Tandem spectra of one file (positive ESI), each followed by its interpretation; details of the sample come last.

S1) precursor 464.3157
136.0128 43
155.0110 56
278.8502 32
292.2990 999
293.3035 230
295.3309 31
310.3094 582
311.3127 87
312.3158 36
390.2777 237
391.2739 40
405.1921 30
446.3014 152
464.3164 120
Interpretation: Best ion formula, uncertain: C23H47NO6P+. This scan alone may not settle the call. RT = 6.6 min

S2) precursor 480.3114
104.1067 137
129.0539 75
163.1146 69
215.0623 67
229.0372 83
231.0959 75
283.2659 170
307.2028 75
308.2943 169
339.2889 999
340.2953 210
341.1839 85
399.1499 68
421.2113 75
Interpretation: Main product ions: 339.2889 C21H39O3+, 308.2943 C20H38NO+, 283.2659 C18H35O2+. Best ion formula, uncertain: C23H47NO7P+. Likely class: Glycerophospholipids. RT = 6.6 min

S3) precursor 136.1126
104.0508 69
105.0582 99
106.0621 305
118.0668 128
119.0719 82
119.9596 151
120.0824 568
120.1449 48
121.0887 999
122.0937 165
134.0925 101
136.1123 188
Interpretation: Best ion formula, uncertain: C9H14N+. This scan alone may not settle the call. RT = 6.7 min

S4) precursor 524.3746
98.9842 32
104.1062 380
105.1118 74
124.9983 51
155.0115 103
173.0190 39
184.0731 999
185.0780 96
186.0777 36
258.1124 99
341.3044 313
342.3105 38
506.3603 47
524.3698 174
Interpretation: Ion formula C26H55NO7P+; adduct and structure open. Likely class: Glycerophospholipids. This scan alone may not settle the call. RT = 6.8 min

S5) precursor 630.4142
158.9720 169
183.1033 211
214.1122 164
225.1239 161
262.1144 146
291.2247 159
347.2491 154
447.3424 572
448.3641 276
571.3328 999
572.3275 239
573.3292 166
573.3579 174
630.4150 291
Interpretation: Tentatively the lipid PC 23:0 (C31H62NO8P, [M+Na]+). Another ion of the same compound would help confirm this. RT = 6.8 min

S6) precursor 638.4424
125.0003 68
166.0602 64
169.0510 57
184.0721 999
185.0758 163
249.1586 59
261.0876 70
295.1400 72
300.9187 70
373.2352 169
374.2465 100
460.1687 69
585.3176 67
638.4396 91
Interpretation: Tentatively the lipid PS O-26:0 (C32H64NO9P, [M+H]+). This scan alone may not settle the call. RT = 6.9 min

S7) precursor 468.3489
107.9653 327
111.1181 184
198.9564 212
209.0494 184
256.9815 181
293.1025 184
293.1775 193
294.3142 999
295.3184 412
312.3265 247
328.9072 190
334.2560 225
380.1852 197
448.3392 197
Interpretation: Best ion formula, uncertain: C23H51NO6P+. This scan alone may not settle the call. RT = 6.9 min

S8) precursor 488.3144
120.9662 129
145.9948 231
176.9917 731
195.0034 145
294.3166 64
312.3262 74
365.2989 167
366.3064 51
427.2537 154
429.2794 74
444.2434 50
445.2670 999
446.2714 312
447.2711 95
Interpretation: Assigned ions: 445.2670 C21H43NaO6P+, 365.2989 C21H42NaO3+, 176.9917 C3H7NaO5P+. Tentatively the lipid LPE O-18:1 (C23H48NO6P, [M+Na]+). RT = 6.9 min

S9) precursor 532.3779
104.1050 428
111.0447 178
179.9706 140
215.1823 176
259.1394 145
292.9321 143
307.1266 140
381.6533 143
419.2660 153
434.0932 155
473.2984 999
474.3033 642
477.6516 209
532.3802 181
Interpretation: Ion formula C26H56NNaO6P+; adduct and structure open. This scan alone may not settle the call. RT = 7.0 min

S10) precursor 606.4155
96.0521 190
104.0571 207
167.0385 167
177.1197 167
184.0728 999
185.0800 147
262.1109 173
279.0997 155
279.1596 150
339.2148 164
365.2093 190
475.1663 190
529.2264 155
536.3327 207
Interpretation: Assigned ions: 536.3327 C26H51NO8P+, 365.2093 C17H34O6P+, 339.2148 C19H31O5+, 184.0728 C5H15NO4P+. Tentatively the lipid PC 23:1 (C31H60NO8P, [M+H]+). RT = 7.0 min

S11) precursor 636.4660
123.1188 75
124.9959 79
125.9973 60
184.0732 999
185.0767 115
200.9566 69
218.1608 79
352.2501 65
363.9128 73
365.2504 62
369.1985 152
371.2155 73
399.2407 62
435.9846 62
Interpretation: Fragment formulas: 371.2155 C16H36O7P+, 184.0732 C5H15NO4P+. Likely the lipid PC 25:0 (C33H66NO8P, [M+H]+). RT = 7.0 min

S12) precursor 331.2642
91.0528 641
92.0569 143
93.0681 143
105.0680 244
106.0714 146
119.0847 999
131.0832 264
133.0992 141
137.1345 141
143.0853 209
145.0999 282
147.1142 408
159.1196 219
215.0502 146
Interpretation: Fragment formulas: 145.0999 C11H13+, 119.0847 C9H11+, 105.0680 C8H9+, 91.0528 C7H7+. Ion formula C22H35O2+; adduct and structure open. Much of the strong signal is not assigned to this ion. RT = 7.1 min

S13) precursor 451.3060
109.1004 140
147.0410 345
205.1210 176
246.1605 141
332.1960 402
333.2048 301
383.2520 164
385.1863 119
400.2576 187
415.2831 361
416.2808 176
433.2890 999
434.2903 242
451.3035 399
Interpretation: C24H44NaO6+; most likely C24H44O6 as [M+Na]+. No structure assigned. This scan alone may not settle the call. RT = 7.2 min

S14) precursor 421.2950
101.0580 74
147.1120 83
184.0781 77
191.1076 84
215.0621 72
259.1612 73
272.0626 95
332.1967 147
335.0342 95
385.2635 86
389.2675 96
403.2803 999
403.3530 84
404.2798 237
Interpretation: Best ion formula, uncertain: C25H41O5+. This scan alone may not settle the call. RT = 7.3 min

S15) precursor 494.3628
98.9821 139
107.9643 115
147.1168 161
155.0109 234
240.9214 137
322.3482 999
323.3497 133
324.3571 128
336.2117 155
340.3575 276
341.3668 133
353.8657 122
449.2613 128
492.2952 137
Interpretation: Tentatively the lipid LPE O-20:1 (C25H52NO6P, [M+H]+). This scan alone may not settle the call. RT = 7.6 min

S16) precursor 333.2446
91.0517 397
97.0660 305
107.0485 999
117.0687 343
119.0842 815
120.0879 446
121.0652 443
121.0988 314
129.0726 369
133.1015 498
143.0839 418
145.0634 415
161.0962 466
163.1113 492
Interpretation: Fragments: 163.1113 C11H15O+, 161.0962 C11H13O+, 133.1015 C10H13+, 121.0652 C8H9O+, 119.0842 C9H11+, 107.0485 C7H7O+. Best ion formula, uncertain: C21H33O3+. RT = 7.6 min

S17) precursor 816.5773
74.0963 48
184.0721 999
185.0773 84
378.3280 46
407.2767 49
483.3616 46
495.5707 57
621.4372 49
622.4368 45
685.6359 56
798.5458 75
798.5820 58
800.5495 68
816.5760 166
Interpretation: Tentatively the lipid PC 36:3;O2 (C44H82NO10P, [M+H]+). This scan alone may not settle the call. RT = 7.7 min

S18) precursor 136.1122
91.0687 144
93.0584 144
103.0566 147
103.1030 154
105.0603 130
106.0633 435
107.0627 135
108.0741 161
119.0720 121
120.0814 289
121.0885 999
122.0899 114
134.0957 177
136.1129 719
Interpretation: Best ion formula, uncertain: C9H14N+. This scan alone may not settle the call. RT = 7.8 min

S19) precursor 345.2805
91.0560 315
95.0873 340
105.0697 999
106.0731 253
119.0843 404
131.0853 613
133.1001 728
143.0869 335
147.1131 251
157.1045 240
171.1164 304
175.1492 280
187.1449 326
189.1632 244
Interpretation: Main product ions: 133.1001 C10H13+, 131.0853 C10H11+, 119.0843 C9H11+, 105.0697 C8H9+. Best ion formula, uncertain: C23H37O2+. RT = 7.9 min.
Candidates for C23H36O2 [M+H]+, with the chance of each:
- Becocalcidiol, C=C1C(O)CC(=CC=C2CCCC3(C)C2CCC3C(C)CC)CC1O 0.15
- COC1CC2C3CCC(C(C)C=O)C3(C)CCC2C2(C)CCC3CC312 0.07
- something else 0.78

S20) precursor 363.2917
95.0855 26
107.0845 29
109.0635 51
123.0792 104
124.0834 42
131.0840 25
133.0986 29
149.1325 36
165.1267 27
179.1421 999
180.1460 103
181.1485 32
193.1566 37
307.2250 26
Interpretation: Peaks explained: 179.1421 C12H19O+, 123.0792 C8H11O+. [M+H]+ of C23H38O3; a weak lead is methyl 11-(3,4-dimethyl-5-pentylfuran-2-yl)undec-10-enoate, CCCCCc1oc(C=CCCCCCCCCC(=O)OC)c(C)c1C or something close to it. Likely class: Fatty Acyls. RT = 8.0 min.
Candidates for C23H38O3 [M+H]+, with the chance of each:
- methyl 11-(3,4-dimethyl-5-pentylfuran-2-yl)undec-10-enoate, CCCCCc1oc(C=CCCCCCCCCC(=O)OC)c(C)c1C 0.39
- something else 0.61

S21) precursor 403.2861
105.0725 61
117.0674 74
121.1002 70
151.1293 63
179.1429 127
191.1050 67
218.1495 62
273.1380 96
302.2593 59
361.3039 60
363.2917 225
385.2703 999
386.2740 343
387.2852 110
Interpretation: Best ion formula, uncertain: C23H40NaO4+. This scan alone may not settle the call. RT = 8.0 min

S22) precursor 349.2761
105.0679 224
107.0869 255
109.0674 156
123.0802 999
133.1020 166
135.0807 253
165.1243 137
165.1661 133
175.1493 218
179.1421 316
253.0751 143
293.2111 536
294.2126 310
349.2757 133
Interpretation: Main product ions: 293.2111 C18H29O3+, 123.0802 C8H11O+. Best ion formula, uncertain: C22H37O3+. RT = 8.0 min.
Candidates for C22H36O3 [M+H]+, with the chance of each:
- COCC1CC2(C)C(CCC3C2CCC2(C)C3CCC2(C)O)CC1=O 0.13
- pacificin K, CC(=O)OC1C=C(C)CCC(C)(CCC=C(C)C)C2CC2C(C)(O)C1 0.04
- CCCC=Cc1oc(CCCCCCCCCCC(=O)O)c(C)c1C 0.03
- something else 0.80

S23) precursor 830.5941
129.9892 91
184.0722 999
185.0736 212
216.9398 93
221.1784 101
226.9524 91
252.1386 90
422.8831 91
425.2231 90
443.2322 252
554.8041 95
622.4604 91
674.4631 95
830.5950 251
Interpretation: Best ion formula, uncertain: C45H85NO10P+. RT = 8.2 min

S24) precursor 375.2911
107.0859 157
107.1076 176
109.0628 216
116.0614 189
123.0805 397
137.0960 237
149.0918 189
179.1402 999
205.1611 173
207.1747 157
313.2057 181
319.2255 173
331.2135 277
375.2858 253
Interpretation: Main product ions: 137.0960 C9H13O+, 123.0805 C8H11O+. Best ion formula, uncertain: C24H39O3+. Much of the strong signal is not assigned to this ion. RT = 8.3 min

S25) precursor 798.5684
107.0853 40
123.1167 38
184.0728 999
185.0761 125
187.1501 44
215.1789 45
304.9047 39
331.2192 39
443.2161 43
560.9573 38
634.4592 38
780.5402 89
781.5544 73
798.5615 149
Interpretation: Fragments: 443.2161 C22H36O7P+, 215.1789 C16H23+, 187.1501 C14H19+, 184.0728 C5H15NO4P+. Best ion formula, uncertain: C44H81NO9P+. RT = 8.4 min

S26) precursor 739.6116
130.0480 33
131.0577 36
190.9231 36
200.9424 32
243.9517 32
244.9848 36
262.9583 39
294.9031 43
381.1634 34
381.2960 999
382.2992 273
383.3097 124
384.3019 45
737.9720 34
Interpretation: Best ion formula, uncertain: C42H84NaO8+. This scan alone may not settle the call. RT = 8.5 min

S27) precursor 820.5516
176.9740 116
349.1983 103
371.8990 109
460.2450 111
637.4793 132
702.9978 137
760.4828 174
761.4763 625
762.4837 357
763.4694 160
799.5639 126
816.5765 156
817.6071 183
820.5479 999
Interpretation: Fragments: 761.4763 C41H71NaO9P+, 760.4828 C41H72NNaO8P+. Tentatively the lipid PC 36:4;O (C44H80NO9P, [M+Na]+). RT = 8.6 min

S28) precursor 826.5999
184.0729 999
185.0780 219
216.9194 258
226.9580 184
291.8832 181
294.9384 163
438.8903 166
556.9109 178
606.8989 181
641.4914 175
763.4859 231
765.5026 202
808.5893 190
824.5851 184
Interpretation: Best ion formula, uncertain: C46H85NO9P+. This scan alone may not settle the call. RT = 8.8 min

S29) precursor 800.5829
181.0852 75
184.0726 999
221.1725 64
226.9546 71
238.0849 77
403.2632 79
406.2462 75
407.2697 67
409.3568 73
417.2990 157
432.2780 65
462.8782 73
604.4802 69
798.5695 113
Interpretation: Fragments: 417.2990 C26H41O4+, 184.0726 C5H15NO4P+, 181.0852 C10H13O3+. Best ion formula, uncertain: C44H83NO9P+. RT = 9.0 min

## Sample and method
Source: Acropora yongei
Instrument: maXis
Study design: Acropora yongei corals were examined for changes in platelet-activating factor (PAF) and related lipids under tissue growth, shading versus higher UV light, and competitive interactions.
Method: C18 UPLC, positive ESI, maXis Q-TOF
Extract: 70% methanol
Material: coral tissue extract
Project: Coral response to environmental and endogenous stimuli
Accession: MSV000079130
